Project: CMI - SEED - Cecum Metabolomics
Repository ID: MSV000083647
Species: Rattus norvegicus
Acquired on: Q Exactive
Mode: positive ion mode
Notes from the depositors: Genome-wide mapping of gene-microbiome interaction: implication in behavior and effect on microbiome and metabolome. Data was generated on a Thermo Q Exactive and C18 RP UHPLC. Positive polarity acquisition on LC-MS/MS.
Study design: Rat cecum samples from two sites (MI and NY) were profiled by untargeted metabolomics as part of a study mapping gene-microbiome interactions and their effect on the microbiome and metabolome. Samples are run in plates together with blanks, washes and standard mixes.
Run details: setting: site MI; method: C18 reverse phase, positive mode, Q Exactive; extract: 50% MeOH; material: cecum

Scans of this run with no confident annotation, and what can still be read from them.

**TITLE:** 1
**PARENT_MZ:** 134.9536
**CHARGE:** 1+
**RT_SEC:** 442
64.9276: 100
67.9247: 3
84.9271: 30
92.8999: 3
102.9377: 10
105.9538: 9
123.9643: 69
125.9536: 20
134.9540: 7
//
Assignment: Reads as inorganic or metal-containing ion. (p = 0.80)

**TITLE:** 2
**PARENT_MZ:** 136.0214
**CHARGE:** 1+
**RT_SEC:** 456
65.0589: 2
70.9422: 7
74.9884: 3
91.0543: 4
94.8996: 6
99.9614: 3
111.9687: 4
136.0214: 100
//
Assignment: Reads as inorganic or metal-containing ion. A better scan would help confirm this. (p = 0.78)

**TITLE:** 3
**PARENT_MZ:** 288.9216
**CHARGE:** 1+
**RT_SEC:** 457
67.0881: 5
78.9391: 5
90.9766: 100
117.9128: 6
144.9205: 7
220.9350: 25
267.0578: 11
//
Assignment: Reads as inorganic or metal-containing ion. (p = 0.80)

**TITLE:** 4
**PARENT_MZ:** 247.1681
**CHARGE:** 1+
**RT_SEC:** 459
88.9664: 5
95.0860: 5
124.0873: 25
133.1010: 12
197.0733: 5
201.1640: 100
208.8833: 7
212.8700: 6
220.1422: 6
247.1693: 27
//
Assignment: Tentative composition C16H23O2+. A better scan would help confirm this. (p = 0.75).
Assigned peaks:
  m/z 95.0860 C7H11+ (loss of C9H12O2)
  m/z 133.1010 C10H13+ (loss of C6H10O2)
  m/z 201.1640 C15H21+ (loss of CH2O2)
  m/z 247.1693 C16H23O2+ (precursor)

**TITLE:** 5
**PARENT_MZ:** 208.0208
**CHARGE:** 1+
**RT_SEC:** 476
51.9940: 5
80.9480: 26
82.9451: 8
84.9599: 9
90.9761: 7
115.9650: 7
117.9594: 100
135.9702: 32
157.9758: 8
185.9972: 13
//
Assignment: Reads as inorganic or metal-containing ion. (p = 0.80)

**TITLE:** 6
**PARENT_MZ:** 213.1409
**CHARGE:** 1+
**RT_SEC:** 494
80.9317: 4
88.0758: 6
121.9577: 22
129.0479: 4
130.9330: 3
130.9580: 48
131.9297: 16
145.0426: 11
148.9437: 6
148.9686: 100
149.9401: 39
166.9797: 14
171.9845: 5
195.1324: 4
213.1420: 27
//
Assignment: Reads as inorganic or metal-containing ion. (p = 0.80)

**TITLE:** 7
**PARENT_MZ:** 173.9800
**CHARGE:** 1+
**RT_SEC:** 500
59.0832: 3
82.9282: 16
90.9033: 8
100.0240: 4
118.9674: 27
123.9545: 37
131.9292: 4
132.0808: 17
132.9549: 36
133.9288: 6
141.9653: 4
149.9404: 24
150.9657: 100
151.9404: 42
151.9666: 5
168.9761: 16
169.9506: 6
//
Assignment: Reads as inorganic or metal-containing ion. (p = 0.80)

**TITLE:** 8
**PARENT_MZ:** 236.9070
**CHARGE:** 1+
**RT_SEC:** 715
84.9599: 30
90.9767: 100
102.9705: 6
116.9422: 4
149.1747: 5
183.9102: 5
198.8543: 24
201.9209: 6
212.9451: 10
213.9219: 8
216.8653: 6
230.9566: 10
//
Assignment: Reads as inorganic or metal-containing ion. (p = 0.80)

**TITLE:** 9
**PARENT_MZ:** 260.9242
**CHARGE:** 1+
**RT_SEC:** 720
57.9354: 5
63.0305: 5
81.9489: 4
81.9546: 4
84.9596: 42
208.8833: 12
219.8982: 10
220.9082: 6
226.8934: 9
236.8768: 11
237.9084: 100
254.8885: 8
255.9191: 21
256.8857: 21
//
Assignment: Reads as inorganic or metal-containing ion. (p = 0.80)

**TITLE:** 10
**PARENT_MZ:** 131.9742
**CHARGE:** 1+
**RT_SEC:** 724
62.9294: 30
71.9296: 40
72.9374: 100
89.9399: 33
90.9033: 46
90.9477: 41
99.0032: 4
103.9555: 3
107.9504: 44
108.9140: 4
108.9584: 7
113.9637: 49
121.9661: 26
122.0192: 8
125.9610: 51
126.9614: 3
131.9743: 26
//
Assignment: Reads as inorganic or metal-containing ion. (p = 0.80)

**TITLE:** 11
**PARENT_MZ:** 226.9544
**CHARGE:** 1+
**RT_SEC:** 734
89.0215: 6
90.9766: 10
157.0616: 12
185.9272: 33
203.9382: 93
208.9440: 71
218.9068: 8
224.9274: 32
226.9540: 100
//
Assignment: Reads as inorganic or metal-containing ion. (p = 0.80)
